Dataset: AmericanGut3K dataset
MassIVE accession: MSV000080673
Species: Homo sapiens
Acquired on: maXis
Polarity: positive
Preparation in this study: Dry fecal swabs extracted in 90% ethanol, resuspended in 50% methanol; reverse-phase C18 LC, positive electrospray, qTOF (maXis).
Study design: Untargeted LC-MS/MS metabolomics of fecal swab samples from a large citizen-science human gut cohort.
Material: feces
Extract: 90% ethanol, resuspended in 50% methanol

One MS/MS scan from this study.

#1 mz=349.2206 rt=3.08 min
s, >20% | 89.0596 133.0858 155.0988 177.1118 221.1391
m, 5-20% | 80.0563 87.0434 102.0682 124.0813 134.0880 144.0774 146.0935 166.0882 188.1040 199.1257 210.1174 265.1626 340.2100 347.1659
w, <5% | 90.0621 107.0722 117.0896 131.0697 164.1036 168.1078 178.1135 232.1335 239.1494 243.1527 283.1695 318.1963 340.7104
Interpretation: Fragments with one fitting formula: 89.0596 C4H9O2+, 87.0434 C4H7O2+. Possible markers: 89.0596 (polyethylene glycol unit). Candidate ion formulas, none certain: C17H33O7+, score 0.30. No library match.
